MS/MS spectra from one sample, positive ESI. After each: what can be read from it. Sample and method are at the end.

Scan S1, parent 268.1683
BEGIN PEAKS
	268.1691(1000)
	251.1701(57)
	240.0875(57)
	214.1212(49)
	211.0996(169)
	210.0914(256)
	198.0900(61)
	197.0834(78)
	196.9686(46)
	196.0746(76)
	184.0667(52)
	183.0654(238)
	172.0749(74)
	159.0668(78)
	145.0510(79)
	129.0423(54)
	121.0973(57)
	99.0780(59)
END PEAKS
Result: C18H22NO+; most likely C18H21NO as [M+H]+. No structure assigned. Eluted at 5.0 min.

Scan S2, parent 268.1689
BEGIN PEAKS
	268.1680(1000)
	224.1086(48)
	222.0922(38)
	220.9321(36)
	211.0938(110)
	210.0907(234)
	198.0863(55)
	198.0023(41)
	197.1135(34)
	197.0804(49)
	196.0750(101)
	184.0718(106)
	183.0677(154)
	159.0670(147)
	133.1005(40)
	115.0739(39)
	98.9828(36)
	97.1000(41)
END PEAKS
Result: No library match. Tentative formulas, best first: C18H22NO+ (47% of fragment height). The first would be C18H21NO as [M+H]+. If C18H22NO+: fragments: 210.0907 C14H12NO+, 196.0750 C13H10NO+, 133.1005 C10H13+, 97.1000 C7H13+. Eluted at 5.0 min.

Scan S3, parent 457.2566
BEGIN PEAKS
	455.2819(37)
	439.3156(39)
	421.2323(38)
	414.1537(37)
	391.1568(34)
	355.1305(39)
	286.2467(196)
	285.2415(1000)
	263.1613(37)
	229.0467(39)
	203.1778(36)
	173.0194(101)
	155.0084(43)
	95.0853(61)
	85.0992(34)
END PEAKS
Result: Tentatively the lipid LPG 14:0 (C20H41O9P, [M+H]+). Confidence 0.64. Eluted at 5.0 min.
Peaks: 95.0853 C7H11+; 173.0194 C3H10O6P+; 285.2415 C17H33O3+

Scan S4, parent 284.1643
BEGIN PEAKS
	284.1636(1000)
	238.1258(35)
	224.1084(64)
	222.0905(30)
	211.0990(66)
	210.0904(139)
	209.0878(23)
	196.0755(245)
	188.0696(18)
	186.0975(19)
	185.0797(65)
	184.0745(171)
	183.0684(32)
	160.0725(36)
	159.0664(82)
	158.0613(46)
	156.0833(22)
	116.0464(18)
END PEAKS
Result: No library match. Tentative formulas, best first: C18H22NO2+ (52% of fragment height). The first would be C18H21NO2 as [M+H]+. If C18H22NO2+: peaks explained: 222.0905 C15H12NO+, 210.0904 C14H12NO+, 196.0755 C13H10NO+, 188.0696 C11H10NO2+, 184.0745 C12H10NO+. Eluted at 5.0 min.

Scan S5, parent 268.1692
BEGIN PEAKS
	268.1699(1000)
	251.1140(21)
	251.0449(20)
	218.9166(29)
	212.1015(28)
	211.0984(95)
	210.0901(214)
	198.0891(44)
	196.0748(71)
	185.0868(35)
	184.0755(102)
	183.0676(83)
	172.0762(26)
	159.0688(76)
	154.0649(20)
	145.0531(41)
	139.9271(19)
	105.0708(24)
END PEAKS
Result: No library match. Tentative formulas, best first: C18H22NO+ (48% of fragment height). The first would be C18H21NO as [M+H]+. If C18H22NO+: fragment formulas: 210.0901 C14H12NO+, 198.0891 C13H12NO+, 196.0748 C13H10NO+, 184.0755 C12H10NO+, 154.0649 C11H8N+. Eluted at 5.0 min.

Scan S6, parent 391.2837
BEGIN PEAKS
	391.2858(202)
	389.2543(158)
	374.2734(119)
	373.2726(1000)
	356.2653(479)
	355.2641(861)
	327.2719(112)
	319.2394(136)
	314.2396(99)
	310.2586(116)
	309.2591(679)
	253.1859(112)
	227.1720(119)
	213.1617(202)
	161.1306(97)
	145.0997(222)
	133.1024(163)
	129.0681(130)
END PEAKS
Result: Composition C24H39O4+; not identified further. A better scan would help confirm this. Eluted at 5.0 min.

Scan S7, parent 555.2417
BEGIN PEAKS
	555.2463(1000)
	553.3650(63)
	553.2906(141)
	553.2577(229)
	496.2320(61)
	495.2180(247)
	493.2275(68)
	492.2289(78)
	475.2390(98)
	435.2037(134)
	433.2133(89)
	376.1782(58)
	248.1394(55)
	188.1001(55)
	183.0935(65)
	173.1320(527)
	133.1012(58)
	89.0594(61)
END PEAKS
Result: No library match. No confident formula. Mass differences fit C2H4O2 to 495.2180. By mass alone: 173.1320 C13H17+, 133.1012 C10H13+, 89.0594 C4H9O2+. Eluted at 5.0 min.

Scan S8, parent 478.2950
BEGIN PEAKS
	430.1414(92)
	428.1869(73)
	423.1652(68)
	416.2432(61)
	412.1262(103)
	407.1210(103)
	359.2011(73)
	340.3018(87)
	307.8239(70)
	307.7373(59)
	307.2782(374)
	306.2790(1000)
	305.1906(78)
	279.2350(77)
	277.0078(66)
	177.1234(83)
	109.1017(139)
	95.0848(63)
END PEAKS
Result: Best ion formula, uncertain: C23H45NO7P+. A better scan would help confirm this. Confidence 0.72. Eluted at 5.0 min.
Possible structures for C23H44NO7P [M+H]+ (probability): GP-NAE 18:2, CCCCCC=CCC=CCCCCCCCC(=O)NCCOP(=O)(O)OCC(O)CO 27%; CCCCCC=CCC=CCCCCCCCC(=O)C(CN)OP(=O)(O)OCC(O)CO 10%; none of these 63%
Peaks: 95.0848 C7H11+; 306.2790 C20H36NO+

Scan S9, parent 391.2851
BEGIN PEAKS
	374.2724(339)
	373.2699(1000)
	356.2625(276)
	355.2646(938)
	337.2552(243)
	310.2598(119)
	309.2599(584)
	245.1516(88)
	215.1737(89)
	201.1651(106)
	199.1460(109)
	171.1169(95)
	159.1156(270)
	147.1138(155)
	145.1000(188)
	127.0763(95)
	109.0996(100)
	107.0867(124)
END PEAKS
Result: Composition C24H39O4+; not identified further. A better scan would help confirm this. Eluted at 5.1 min.

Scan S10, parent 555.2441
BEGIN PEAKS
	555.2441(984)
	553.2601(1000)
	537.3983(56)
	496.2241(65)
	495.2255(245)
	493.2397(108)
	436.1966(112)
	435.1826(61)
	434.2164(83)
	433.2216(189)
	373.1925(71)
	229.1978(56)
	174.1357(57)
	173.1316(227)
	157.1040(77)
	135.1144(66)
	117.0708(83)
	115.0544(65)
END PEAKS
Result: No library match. No confident formula. By mass alone: 173.1316 C13H17+, 115.0544 C9H7+. Eluted at 5.1 min.

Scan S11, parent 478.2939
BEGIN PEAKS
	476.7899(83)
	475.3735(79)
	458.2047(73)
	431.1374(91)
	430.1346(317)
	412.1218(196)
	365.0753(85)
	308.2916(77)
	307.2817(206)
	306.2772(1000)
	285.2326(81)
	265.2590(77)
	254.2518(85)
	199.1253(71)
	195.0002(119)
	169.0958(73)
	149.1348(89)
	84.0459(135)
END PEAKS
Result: C23H45NO7P+; most likely C23H44NO7P as [M+H]+. No structure assigned. A better scan would help confirm this. Confidence 0.74. Eluted at 5.1 min.
Possible structures for C23H44NO7P [M+H]+ (probability): GP-NAE 18:2, CCCCCC=CCC=CCCCCCCCC(=O)NCCOP(=O)(O)OCC(O)CO 31%; CCCCCC=CCC=CCCCCCCCC(=O)C(CN)OP(=O)(O)OCC(O)CO 12%; none of these 57%
Peaks: 306.2772 C20H36NO+; 308.2916 C20H38NO+

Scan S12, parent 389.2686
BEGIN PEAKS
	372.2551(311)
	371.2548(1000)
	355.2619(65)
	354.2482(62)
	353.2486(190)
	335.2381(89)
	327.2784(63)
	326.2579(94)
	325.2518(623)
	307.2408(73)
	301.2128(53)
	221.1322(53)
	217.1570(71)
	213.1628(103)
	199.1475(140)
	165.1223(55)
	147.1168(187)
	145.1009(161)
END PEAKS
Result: Tentatively 3,12-Diketocholanic acid, CC(CCC(=O)O)C1CCC2C3CCC4CC(=O)CCC4(C)C3CC(=O)C12C or a related isomer (C24H36O4, [M+H]+). Confidence 0.50. Eluted at 5.1 min.
Possible structures for C24H36O4 [M+H]+ (probability): 3,12-Diketocholanic acid, CC(CCC(=O)O)C1CCC2C3CCC4CC(=O)CCC4(C)C3CC(=O)C12C 32%; 7,12-Dioxo-5beta-cholan-24-oic acid, CC(CCC(=O)O)C1CCC2C3C(=O)CC4CCCCC4(C)C3CC(=O)C12C 5%; none of these 63%
Peaks: 145.1009 C11H13+; 147.1168 C11H15+; 199.1475 C15H19+; 213.1628 C16H21+; 217.1570 C15H21O+; 301.2128 C20H29O2+ (loss of C4H8O2); 307.2408 C23H31+ (loss of CH6O4); 325.2518 C23H33O+ (loss of CH2O2 + H2O); 371.2548 C24H35O3+ (loss of H2O)

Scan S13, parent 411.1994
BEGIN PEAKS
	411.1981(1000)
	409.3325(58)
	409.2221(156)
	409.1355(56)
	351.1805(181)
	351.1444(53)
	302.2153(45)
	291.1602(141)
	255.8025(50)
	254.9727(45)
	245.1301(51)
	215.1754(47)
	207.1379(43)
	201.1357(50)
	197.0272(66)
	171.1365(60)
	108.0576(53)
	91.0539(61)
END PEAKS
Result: Best ion formula, uncertain: C19H32NaO8+. A better scan would help confirm this. Eluted at 5.1 min.

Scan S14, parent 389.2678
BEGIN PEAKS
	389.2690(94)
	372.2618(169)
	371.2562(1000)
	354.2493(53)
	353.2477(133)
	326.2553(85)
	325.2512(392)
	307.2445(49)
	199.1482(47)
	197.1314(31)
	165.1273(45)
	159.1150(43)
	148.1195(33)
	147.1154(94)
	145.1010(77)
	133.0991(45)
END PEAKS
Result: Tentatively 3,12-Diketocholanic acid, CC(CCC(=O)O)C1CCC2C3CCC4CC(=O)CCC4(C)C3CC(=O)C12C or a related isomer (C24H36O4, [M+H]+). Confidence 0.51. Eluted at 5.1 min.
Possible structures for C24H36O4 [M+H]+ (probability): 3,12-Diketocholanic acid, CC(CCC(=O)O)C1CCC2C3CCC4CC(=O)CCC4(C)C3CC(=O)C12C 32%; 7,12-Dioxo-5beta-cholan-24-oic acid, CC(CCC(=O)O)C1CCC2C3C(=O)CC4CCCCC4(C)C3CC(=O)C12C 5%; none of these 63%
Peaks: 145.1010 C11H13+; 147.1154 C11H15+; 159.1150 C12H15+; 165.1273 C11H17O+; 199.1482 C15H19+; 325.2512 C23H33O+ (loss of CH2O2 + H2O); 353.2477 C24H33O2+ (loss of 2 H2O); 371.2562 C24H35O3+ (loss of H2O); 389.2690 C24H37O4+ (precursor)

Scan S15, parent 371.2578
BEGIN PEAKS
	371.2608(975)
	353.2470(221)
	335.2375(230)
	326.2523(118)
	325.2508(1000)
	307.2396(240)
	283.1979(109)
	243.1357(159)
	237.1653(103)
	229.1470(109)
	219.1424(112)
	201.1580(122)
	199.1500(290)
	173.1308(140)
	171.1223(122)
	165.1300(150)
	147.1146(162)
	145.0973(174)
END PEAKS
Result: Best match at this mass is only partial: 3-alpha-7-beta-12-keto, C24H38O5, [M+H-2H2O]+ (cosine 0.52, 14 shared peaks). No confident formula. Mass differences fit H2O to 353.2470, CH2O2 to 325.2508, CH2O2 + H2O to 307.2396. Eluted at 5.1 min.

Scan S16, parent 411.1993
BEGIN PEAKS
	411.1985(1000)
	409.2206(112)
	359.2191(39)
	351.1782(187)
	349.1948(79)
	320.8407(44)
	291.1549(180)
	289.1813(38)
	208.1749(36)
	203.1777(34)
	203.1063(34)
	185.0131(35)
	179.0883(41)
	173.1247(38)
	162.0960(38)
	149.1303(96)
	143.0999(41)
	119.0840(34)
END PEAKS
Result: Best ion formula, uncertain: C19H32NaO8+. A better scan would help confirm this. Eluted at 5.1 min.

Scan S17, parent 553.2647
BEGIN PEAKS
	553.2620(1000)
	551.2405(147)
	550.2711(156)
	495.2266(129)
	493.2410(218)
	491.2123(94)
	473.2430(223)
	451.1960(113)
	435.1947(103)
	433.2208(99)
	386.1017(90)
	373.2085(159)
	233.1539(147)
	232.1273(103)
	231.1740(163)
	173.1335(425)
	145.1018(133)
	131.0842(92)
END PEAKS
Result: Best ion formula, uncertain: C26H42NaO11+. A better scan would help confirm this. Eluted at 5.1 min.

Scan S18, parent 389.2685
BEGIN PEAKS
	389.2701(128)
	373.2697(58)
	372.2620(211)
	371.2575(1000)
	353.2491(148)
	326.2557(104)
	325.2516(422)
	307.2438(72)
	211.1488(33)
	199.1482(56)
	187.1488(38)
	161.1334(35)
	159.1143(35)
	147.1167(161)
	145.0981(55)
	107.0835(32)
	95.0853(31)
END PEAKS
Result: Tentatively 3,12-Diketocholanic acid, CC(CCC(=O)O)C1CCC2C3CCC4CC(=O)CCC4(C)C3CC(=O)C12C or a related isomer (C24H36O4, [M+H]+). Confidence 0.51. Eluted at 5.1 min.
Possible structures for C24H36O4 [M+H]+ (probability): 3,12-Diketocholanic acid, CC(CCC(=O)O)C1CCC2C3CCC4CC(=O)CCC4(C)C3CC(=O)C12C 32%; 7,12-Dioxo-5beta-cholan-24-oic acid, CC(CCC(=O)O)C1CCC2C3C(=O)CC4CCCCC4(C)C3CC(=O)C12C 5%; none of these 63%
Peaks: 147.1167 C11H15+; 199.1482 C15H19+; 325.2516 C23H33O+ (loss of CH2O2 + H2O); 371.2575 C24H35O3+ (loss of H2O); 389.2701 C24H37O4+ (precursor)

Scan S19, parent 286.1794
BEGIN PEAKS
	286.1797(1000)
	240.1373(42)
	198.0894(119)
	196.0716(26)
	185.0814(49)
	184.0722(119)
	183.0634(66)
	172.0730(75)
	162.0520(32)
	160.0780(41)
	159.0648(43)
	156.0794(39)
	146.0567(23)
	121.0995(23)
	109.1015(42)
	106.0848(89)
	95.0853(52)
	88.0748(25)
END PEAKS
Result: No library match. No confident formula. Mass differences fit C2H6O to 240.1373. By mass alone: 156.0794 C11H10N+, 109.1015 C8H13+, 106.0848 C4H12NO2+, 95.0853 C7H11+, 88.0748 C4H10NO+. Eluted at 5.2 min.

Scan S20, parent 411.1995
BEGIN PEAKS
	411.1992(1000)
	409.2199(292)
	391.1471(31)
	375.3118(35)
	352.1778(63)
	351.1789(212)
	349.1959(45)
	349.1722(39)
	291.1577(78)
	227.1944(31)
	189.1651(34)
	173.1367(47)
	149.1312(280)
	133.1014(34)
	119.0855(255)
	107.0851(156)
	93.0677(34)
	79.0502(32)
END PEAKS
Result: C19H32NaO8+; most likely C19H32O8 as [M+Na]+. No structure assigned. Confidence 0.89. Eluted at 5.2 min.
Peaks: 107.0851 C8H11+; 119.0855 C9H11+; 133.1014 C10H13+; 149.1312 C11H17+; 291.1577 C17H23O4+; 349.1959 C18H30NaO5+ (loss of CH2O3); 351.1789 C19H27O6+ (loss of H5NaO2); 411.1992 C19H32NaO8+ (precursor)

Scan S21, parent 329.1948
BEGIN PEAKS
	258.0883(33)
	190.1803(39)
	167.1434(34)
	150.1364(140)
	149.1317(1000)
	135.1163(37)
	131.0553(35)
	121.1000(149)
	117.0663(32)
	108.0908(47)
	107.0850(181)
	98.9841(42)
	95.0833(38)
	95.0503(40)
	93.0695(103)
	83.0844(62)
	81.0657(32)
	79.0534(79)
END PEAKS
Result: C17H29O6+; most likely C17H28O6 as [M+H]+. No structure assigned. Confidence 0.86. Eluted at 5.2 min.
Peaks: 79.0534 C6H7+; 83.0844 C6H11+; 93.0695 C7H9+; 107.0850 C8H11+; 121.1000 C9H13+; 149.1317 C11H17+

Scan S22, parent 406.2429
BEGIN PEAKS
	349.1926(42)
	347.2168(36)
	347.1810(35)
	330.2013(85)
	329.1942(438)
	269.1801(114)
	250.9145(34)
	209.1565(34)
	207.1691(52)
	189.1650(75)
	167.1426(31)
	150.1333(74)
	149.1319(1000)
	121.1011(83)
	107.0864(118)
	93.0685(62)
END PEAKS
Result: Best ion formula, uncertain: C19H36NO8+. A better scan would help confirm this. Confidence 0.83. Eluted at 5.2 min.
Peaks: 93.0685 C7H9+; 121.1011 C9H13+; 149.1319 C11H17+; 329.1942 C17H29O6+ (loss of C2H7NO2)

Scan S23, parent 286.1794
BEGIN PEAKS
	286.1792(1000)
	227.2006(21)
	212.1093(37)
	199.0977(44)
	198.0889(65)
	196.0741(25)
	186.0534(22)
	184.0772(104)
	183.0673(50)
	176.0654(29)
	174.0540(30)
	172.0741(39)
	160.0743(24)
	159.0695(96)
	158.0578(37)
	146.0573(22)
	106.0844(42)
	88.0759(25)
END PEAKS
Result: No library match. No confident formula. By mass alone: 88.0759 C4H10NO+. Eluted at 5.2 min.

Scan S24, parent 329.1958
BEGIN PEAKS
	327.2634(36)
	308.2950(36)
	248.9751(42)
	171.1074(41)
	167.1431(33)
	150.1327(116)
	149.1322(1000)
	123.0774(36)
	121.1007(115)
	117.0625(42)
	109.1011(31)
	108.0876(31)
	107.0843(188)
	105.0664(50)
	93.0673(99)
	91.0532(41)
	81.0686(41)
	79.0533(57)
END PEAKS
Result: C17H29O6+; most likely C17H28O6 as [M+H]+. No structure assigned. Likely class: Carboxylic acids and derivatives. Confidence 0.87. Eluted at 5.2 min.
Peaks: 79.0533 C6H7+; 81.0686 C6H9+; 91.0532 C7H7+; 107.0843 C8H11+; 121.1007 C9H13+; 149.1322 C11H17+

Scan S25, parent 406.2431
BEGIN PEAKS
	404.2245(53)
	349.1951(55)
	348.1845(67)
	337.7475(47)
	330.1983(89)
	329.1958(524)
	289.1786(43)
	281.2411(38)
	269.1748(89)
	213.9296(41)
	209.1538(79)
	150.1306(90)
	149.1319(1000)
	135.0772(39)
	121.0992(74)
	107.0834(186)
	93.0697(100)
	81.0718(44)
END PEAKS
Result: Best ion formula, uncertain: C19H36NO8+. A better scan would help confirm this. Confidence 0.83. Eluted at 5.2 min.
Peaks: 93.0697 C7H9+; 149.1319 C11H17+; 209.1538 C13H21O2+; 269.1748 C15H25O4+; 289.1786 C18H25O3+; 329.1958 C17H29O6+ (loss of C2H7NO2)

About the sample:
Organism: Homo sapiens
Instrument: maXis impact HD
Method: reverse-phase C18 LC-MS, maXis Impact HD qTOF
Extract: 90% ethanol-water
Material: stool (fecal swab)
Data set: American Gut Phase 1 - Metabolomics
Repository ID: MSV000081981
